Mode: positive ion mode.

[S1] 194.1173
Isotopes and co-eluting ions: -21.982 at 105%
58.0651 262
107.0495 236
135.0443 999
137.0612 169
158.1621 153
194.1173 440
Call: Losses from the precursor: C3H9N to 135.0443. No confident formula. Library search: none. tR 4.5 min. Collision energy 50.

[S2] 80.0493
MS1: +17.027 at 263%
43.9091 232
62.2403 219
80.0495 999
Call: Best ion formula, uncertain: C5H6N+. May be an in-source fragment. tR 4.5 min. Collision energy 50.

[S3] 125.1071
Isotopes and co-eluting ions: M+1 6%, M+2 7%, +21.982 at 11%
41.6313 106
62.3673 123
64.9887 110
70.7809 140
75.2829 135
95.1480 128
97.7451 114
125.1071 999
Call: The ion is C7H13N2+. A better scan would help confirm this. tR 4.5 min. Collision energy 50.

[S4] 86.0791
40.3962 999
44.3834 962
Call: The ion is C4H9N2+. The selected precursor is its M+1 isotope peak. The spectrum may be mixed. tR 4.4 min. Collision energy 50.

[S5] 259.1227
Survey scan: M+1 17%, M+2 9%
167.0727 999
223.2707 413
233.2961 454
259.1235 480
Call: Best ion formula, uncertain: C18H15N2+. A better scan would help confirm this. tR 4.5 min. Collision energy 50.
Assigned peaks: 259.1235: C18H15N2+ (precursor); 167.0727: C12H9N+•

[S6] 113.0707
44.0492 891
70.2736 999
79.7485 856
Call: The ion is C5H9N2O+. A better scan would help confirm this. The spectrum may be mixed. tR 4.3 min. Collision energy 50.

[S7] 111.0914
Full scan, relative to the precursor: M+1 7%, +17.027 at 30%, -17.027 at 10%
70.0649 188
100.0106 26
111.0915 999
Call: The ion is C6H11N2+. A better scan would help confirm this. tR 4.3 min. Collision energy 50.
Assigned peaks: 111.0915: C6H11N2+ (precursor); 70.0649: C4H8N+

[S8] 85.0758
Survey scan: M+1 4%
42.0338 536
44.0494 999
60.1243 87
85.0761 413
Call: The ion is C4H9N2+. tR 4.5 min. Collision energy 50.
Assigned peaks: 85.0761: C4H9N2+ (precursor); 44.0494: C2H6N+; 42.0338: C2H4N+

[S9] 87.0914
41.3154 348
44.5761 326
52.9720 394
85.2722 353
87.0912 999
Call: The ion is C4H11N2+. A better scan would help confirm this. Some main peaks are unassigned, so the spectrum may be mixed. The spectrum may be mixed. tR 4.2 min. Collision energy 50.

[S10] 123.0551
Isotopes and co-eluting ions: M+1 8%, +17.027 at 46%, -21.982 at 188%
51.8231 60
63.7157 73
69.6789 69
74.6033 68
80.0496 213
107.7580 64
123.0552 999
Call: The ion is C6H7N2O+. A better scan would help confirm this. tR 4.1 min. Collision energy 50.

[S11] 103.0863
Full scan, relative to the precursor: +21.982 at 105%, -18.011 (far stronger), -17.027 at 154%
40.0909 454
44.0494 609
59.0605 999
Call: Ion C4H11N2O+, likely [M+H]+ of C4H10N2O; structure open. tR 4.4 min. Collision energy 50.
Assigned peaks: 59.0605: C2H7N2+; 44.0494: C2H6N+

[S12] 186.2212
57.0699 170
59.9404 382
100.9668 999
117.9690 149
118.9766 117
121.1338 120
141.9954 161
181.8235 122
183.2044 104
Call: Best ion formula, uncertain: C12H28N+. Some main peaks are unassigned, so the spectrum may be mixed. The spectrum may be mixed. tR 4.3 min. Collision energy 50.

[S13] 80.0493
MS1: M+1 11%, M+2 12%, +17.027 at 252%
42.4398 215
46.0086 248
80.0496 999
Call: Best ion formula, uncertain: C5H6N+. May be an in-source fragment. tR 4.2 min. Collision energy 50.

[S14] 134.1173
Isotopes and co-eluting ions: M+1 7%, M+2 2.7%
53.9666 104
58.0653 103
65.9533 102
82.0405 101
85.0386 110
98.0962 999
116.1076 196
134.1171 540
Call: Likely Diisopropanolamine, CC(O)CNCC(C)O (C6H15NO2, [M+H]+). tR 4.2 min. Collision energy 50.
Possible structures for C6H15NO2 [M+H]+ (probability): Diisopropanolamine, CC(O)CNCC(C)O (0.87); something else (0.13)
Assigned peaks: 134.1171: C6H16NO2+ (precursor); 116.1076: C6H14NO+; 98.0962: C6H12N+; 58.0653: C3H8N+

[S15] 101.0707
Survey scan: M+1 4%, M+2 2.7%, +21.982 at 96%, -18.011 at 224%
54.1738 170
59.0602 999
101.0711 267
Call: The ion is C4H9N2O+. A better scan would help confirm this. tR 4.6 min. Collision energy 50.
Assigned peaks: 101.0711: C4H9N2O+ (precursor); 59.0602: C2H7N2+

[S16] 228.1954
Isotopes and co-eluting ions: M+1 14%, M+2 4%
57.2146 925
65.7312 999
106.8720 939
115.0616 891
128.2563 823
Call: The ion is C13H26NO2+. A better scan would help confirm this. Some main peaks are unassigned, so the spectrum may be mixed. tR 4.2 min. Collision energy 50.

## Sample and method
MS platform: Thermo Orbitrap Exploris 240
Run type: blank
Data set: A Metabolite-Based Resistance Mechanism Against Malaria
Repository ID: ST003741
